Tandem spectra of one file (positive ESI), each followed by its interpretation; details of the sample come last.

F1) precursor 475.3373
70.065,10 = C4H8N+
72.081,8 = C4H10N+
84.081,55 = C5H10N+
86.096,16 = C5H12N+
95.086,5 = C7H11+
99.080,6 = C6H11O+
107.086,5 = C8H11+
109.101,9 = C8H13+
120.080,7 = C8H10N+
121.101,3
125.096,4
128.070,23 = C6H10NO2+
128.107,7 = C7H14NO+
130.086,41 = C6H12NO2+
137.096,5 = C9H13O+
139.112,15 = C9H15O+
147.113,34 = C6H15N2O2+
151.112,11 = C10H15O+
155.106,13 = C9H15O2+
163.111,6 = C11H15O+
165.127,9 = C11H17O+
173.117,13 = C9H17O3+
189.124,17 = C8H17N2O3+
193.122,7 = C12H17O2+
211.133,17 = C12H19O3+
223.133,8 = C13H19O3+
271.201,26 = C14H27N2O3+
275.200,18
293.210,100
294.214,22
311.221,60 = C18H31O4+
312.223,11
343.223,15 = C17H31N2O5+
447.344,4 = C23H47N2O6+ (loss of CO)
457.328,8 = C24H45N2O6+ (loss of H2O)
475.341,5 = C24H47N2O7+ precursor
Ion formula probably C24H47N2O7+. RT = 2.9 min

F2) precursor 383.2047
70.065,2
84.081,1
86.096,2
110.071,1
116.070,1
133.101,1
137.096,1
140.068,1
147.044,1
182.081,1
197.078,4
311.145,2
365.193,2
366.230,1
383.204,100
Precursor loses H2O to 365.193. Small ions: 133.101 C10H13+, 116.070 C5H10NO2+, 86.096 C5H12N+, 84.081 C5H10N+, 70.065 C4H8N+. Formula candidates: C14H32N4O6P+, score 0.12. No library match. RT = 2.9 min

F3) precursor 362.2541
67.055,23 = C5H7+
69.070,25 = C5H9+
79.054,16 = C6H7+
81.070,56 = C6H9+
87.044,16 = C4H7O2+
91.054,15 = C7H7+
93.070,29 = C7H9+
95.049,28 = C6H7O+
95.085,23 = C7H11+
97.065,15 = C6H9O+
97.101,23 = C7H13+
105.070,16 = C8H9+
107.085,32 = C8H11+
109.065,23 = C7H9O+
109.101,32 = C8H13+
119.085,23 = C9H11+
121.101,29 = C9H13+
123.080,34 = C8H11O+
125.096,28 = C8H13O+
131.086,16 = C10H11+
133.101,15 = C10H13+
137.096,61 = C9H13O+
145.101,15 = C11H13+
147.117,31 = C11H15+
149.096,17 = C10H13O+
155.107,23 = C9H15O2+
163.112,19 = C11H15O+
165.127,24 = C11H17O+
173.117,49 = C9H17O3+
189.112,23 = C9H17O4+
193.122,19 = C12H17O2+
211.132,26
273.184,45 = C18H25O2+ (loss of H11NO4)
291.195,100 = C18H27O3+ (loss of H9NO3)
292.199,18
309.205,63 = C18H29O4+ (loss of 2 H2O + NH3)
[M+NH4]+ of C18H32O6; a weak lead is delta14-9-PhytoF, CCC(O)C=CC(O)C1CC(O)C(CCCCCCCC(=O)O)O1 or something close to it. RT = 2.9 min.
Possible structures for C18H32O6 [M+NH4]+ (probability): 0.13 delta14-10-PhytoF, CCC(O)C=CC1OC(C(O)CCCCCCCC(=O)O)CC1O; 0.09 delta14-9-PhytoF, CCC(O)C=CC(O)C1CC(O)C(CCCCCCCC(=O)O)O1; 0.04 delta10-13-PhytoF, CCC1OC(C(O)C=CC(O)CCCCCCCC(=O)O)CC1O; 0.04 FA 18:2+4O, CCC(O)C1CC(O)C(C=CC(O)CCCCCCCC(=O)O)O1; 0.70 something else

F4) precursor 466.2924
69.070,3
70.065,9 = C4H8N+
72.081,4
81.070,4
83.086,3
84.044,2
84.081,6 = C5H10N+
86.096,14 = C5H12N+
89.060,11
95.060,4 = C5H7N2+
95.085,3
109.101,3
110.071,98 = C5H8N3+
111.075,3
119.085,2
120.081,3
121.101,3
123.080,2
125.096,4
126.021,3
133.085,7
156.077,100 = C6H10N3O2+
157.080,3
159.116,2
194.163,2
249.113,2
293.208,3
340.040,6
420.284,7 = C23H38N3O4+ (loss of CH2O2)
447.354,2
448.280,3
466.291,91 = C24H40N3O6+ precursor
Ion formula probably C24H40N3O6+. RT = 2.9 min

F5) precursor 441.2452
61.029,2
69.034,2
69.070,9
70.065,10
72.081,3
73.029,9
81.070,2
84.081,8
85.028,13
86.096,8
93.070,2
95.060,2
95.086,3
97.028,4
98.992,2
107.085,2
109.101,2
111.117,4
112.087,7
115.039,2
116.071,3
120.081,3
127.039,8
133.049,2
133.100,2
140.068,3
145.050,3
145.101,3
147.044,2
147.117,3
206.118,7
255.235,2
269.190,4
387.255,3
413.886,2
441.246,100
Small ions: 147.117 C11H15+, 145.101 C11H13+, 120.081 C8H10N+, 116.071 C5H10NO2+, 115.039 C5H7O3+, 111.117 C8H15+, 109.101 C8H13+, 107.085 C8H11+, 95.086 C7H11+, 95.060 C5H7N2+, 93.070 C7H9+, 86.096 C5H12N+, 85.028 C4H5O2+, 84.081 C5H10N+, 81.070 C6H9+, 73.029 C3H5O2+, 72.081 C4H10N+, 70.065 C4H8N+, 69.070 C5H9+, 69.034 C4H5O+, 61.029 C2H5O2+. No confident formula. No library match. RT = 2.9 min

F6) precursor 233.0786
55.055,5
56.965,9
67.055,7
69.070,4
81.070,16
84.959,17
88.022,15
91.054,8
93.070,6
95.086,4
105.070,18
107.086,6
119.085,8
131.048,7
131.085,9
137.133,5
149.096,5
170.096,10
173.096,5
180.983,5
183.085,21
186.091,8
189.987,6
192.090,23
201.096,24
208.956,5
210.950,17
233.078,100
Ion formula probably C11H14NaO4+. A better scan would help confirm this. RT = 2.9 min

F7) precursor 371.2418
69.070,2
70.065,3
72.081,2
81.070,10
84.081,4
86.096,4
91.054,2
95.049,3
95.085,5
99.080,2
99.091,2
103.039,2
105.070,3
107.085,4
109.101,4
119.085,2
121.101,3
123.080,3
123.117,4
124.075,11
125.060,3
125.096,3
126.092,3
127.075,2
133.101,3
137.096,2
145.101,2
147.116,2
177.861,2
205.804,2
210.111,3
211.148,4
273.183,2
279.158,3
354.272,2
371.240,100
Small ions: 147.116 C11H15+, 145.101 C11H13+, 133.101 C10H13+, 126.092 C7H12NO+, 125.096 C8H13O+, 123.117 C9H15+, 121.101 C9H13+, 119.085 C9H11+, 109.101 C8H13+, 107.085 C8H11+, 105.070 C8H9+, 103.039 C4H7O3+, 99.091 C5H11N2+, 95.085 C7H11+, 91.054 C7H7+, 86.096 C5H12N+, 84.081 C5H10N+, 81.070 C6H9+, 72.081 C4H10N+, 70.065 C4H8N+, 69.070 C5H9+. No confident formula. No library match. RT = 2.9 min

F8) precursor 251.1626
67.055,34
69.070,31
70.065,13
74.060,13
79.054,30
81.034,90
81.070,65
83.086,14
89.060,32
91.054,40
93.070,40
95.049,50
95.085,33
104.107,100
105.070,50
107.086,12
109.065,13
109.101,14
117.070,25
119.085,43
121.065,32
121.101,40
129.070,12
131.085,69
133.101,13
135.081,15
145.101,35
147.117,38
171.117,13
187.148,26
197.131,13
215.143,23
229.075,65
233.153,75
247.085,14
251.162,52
Precursor loses H2O to 233.153, 3 H2O to 197.131, CH2O2 + H2O to 187.148. Small ions: 147.117 C11H15+, 145.101 C11H13+, 133.101 C10H13+, 131.085 C10H11+, 121.101 C9H13+, 119.085 C9H11+, 117.070 C9H9+, 109.101 C8H13+, 107.086 C8H11+, 105.070 C8H9+, 104.107 C5H14NO+, 95.085 C7H11+, 93.070 C7H9+, 91.054 C7H7+, 89.060 C4H9O2+, 83.086 C6H11+, 81.070 C6H9+, 79.054 C6H7+, 74.060 C3H8NO+, 70.065 C4H8N+, 69.070 C5H9+, 67.055 C5H7+. No confident formula. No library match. RT = 2.9 min

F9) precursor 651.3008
70.065,24 = C4H8N+
72.081,10 = C4H10N+
84.044,6 = C4H6NO+
84.081,8 = C5H10N+
86.096,49 = C5H12N+
120.081,11 = C8H10N+
124.076,8 = C7H10NO+
140.070,46 = C7H10NO2+
166.086,85 = C9H12NO2+
174.055,8 = C10H8NO2+
204.066,8 = C11H10NO3+
261.123,9 = C14H17N2O3+
265.848,6
297.124,29 = C17H17N2O3+
302.801,7
307.165,10 = C16H23N2O4+
309.122,12 = C18H17N2O3+
310.128,8 = C15H20NO6+
313.118,21 = C17H17N2O4+
337.117,100 = C19H17N2O4+
338.124,39 = C16H20NO7+
339.132,48
340.138,13 = C16H22NO7+
369.144,9 = C20H21N2O5+
371.160,33 = C20H23N2O5+
385.140,23 = C20H21N2O6+
478.196,43 = C26H28N3O6+
479.202,8
510.220,7
607.934,6
619.275,29 = C33H39N4O8+ (loss of CH4O)
647.792,7
C34H43N4O9+; most likely C34H42N4O9 as [M+H]+. No structure assigned. RT = 3.0 min

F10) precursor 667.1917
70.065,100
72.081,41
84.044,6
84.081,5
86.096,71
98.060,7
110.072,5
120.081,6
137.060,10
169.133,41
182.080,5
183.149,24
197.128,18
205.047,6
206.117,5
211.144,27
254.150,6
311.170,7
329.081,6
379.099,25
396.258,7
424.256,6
Small ions: 120.081 C8H10N+, 86.096 C5H12N+, 84.081 C5H10N+, 84.044 C4H6NO+, 72.081 C4H10N+, 70.065 C4H8N+. No confident formula. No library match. RT = 3.0 min

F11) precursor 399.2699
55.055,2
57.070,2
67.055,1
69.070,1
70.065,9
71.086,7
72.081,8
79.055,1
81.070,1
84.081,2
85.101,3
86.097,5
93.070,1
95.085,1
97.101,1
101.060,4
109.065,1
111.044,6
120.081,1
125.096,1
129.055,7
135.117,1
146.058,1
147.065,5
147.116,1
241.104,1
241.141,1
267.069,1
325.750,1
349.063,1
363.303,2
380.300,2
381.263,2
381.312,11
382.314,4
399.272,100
Small ions: 147.116 C11H15+, 135.117 C10H15+, 125.096 C8H13O+, 120.081 C8H10N+, 109.065 C7H9O+, 97.101 C7H13+, 95.085 C7H11+, 93.070 C7H9+, 86.097 C5H12N+, 85.101 C6H13+, 84.081 C5H10N+, 81.070 C6H9+, 79.055 C6H7+, 72.081 C4H10N+, 71.086 C5H11+, 70.065 C4H8N+, 69.070 C5H9+, 67.055 C5H7+, 57.070 C4H9+, 55.055 C4H7+. No confident formula. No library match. RT = 3.0 min

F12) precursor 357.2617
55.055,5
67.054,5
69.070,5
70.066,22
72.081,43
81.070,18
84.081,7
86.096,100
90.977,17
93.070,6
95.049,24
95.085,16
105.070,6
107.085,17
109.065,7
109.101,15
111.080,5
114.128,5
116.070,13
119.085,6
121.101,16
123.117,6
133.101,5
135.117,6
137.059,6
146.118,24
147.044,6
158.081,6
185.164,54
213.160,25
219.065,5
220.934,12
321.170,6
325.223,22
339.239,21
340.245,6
Small ions: 135.117 C10H15+, 123.117 C9H15+, 121.101 C9H13+, 119.085 C9H11+, 116.070 C5H10NO2+, 114.128 C7H16N+, 109.101 C8H13+, 107.085 C8H11+, 105.070 C8H9+, 95.085 C7H11+, 93.070 C7H9+, 86.096 C5H12N+, 84.081 C5H10N+, 81.070 C6H9+, 72.081 C4H10N+, 70.066 C4H8N+, 67.054 C5H7+, 55.055 C4H7+. No confident formula. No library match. RT = 3.0 min

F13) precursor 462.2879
56.050,10 = C3H6N+
61.011,3
71.086,3
83.085,2
97.101,5 = C7H13+
99.080,3
102.055,5 = C4H8NO2+
104.053,41 = C4H10NS+
125.096,5 = C8H13O+
133.032,46 = C5H9O2S+
134.035,2
150.058,100 = C5H12NO2S+
151.062,5
189.112,4 = C9H17O4+
Ion formula probably C23H44NO6S+. RT = 3.0 min

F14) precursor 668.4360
70.065,100 = C4H8N+
72.081,31 = C4H10N+
84.081,5 = C5H10N+
86.096,65 = C5H12N+
98.060,4
102.857,4
120.081,7 = C8H10N+
136.075,4
169.133,39 = C9H17N2O+
183.149,34 = C10H19N2O+
187.054,4
197.128,8 = C10H17N2O2+
205.047,15 = C7H5N6O2+
211.144,38 = C11H19N2O2+
214.118,5 = C9H16N3O3+
215.139,4 = C10H19N2O3+
222.144,4 = C8H20N3O4+
254.152,5
311.171,8
379.101,5
396.264,6
424.257,5 = C20H34N5O5+
464.264,4
668.430,16 = C32H58N7O8+ precursor
[M+H]+ of C32H57N7O8; a weak lead is CCC(C)C(N)C(=O)N1CCCC1C(=O)NC(C(=O)NCC(=O)NC(CC(C)C)C(=O)NC(C(=O)NCC(=O)O)C(C)CC)C(C)C or something close to it. RT = 3.0 min

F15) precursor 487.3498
60.056,14
67.055,2
70.065,21 = C4H8N+
72.081,11 = C4H10N+
81.070,5 = C6H9+
83.086,2
84.081,6 = C5H10N+
86.096,20 = C5H12N+
89.107,2
97.101,3
99.080,2
107.085,2
110.071,5
112.087,3
115.086,8 = C5H11N2O+
116.070,27 = C5H10NO2+
120.081,3
125.096,7 = C8H13O+
130.097,7
133.098,2
140.068,11 = C5H11NNaO2+
145.028,14 = C9H5O2+
158.093,9
175.119,33
176.120,2
177.055,78 = C10H9O3+
178.058,12
183.113,2
189.112,2
243.135,2
265.154,32 = C14H21N2O3+
266.158,6
276.233,2
294.242,7
441.204,5
487.349,100 = C27H48N2NaO4+ precursor
[M+Na]+ of C27H48N2O4; probably 1,3-diaminopropane-CA, CC(CCC(=O)NCCCN)C1CCC2C3C(O)CC4CC(O)CCC4(C)C3CC(O)C12C or a near isomer. Likely class: Steroids and steroid derivatives. Another ion of the same compound would help confirm this. RT = 3.0 min

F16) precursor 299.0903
67.055,2
81.070,4
84.081,6
86.096,4
93.070,2
95.086,2
97.065,3
107.049,100 = C7H7O+
107.085,2
108.053,9
109.101,4
110.071,4
133.066,2
133.085,3
133.101,7
145.064,3
156.077,3
193.049,3
229.075,2
239.070,13 = C15H11O3+ (loss of C2H4O2)
253.085,18 = C16H13O3+ (loss of CH2O2)
254.090,4
281.079,12
283.172,2
299.091,3 = C17H15O5+ precursor
C17H15O5+; most likely C17H14O5 as [M+H]+. No structure assigned. RT = 3.0 min.
Possible structures for C17H14O5 [M+H]+ (probability): 0.50 O=C1C=C(c2ccc(O)cc2O)C(Cc2ccc(O)cc2)O1; 0.04 Eutypoid D, O=C1OCC(Cc2ccc(O)cc2)=C1c1cc(O)cc(O)c1; 0.04 O=C(O)C=C1c2ccc(O)cc2OC1Cc1ccc(O)cc1; 0.42 something else

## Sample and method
Source: Mus musculus
Mass spectrometer: Q Exactive
Strain: C57BL/6N
Material: feces
Method: C18 UHPLC, Q Exactive, positive mode
Title: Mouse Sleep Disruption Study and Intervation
Tags: Sleep Disruption
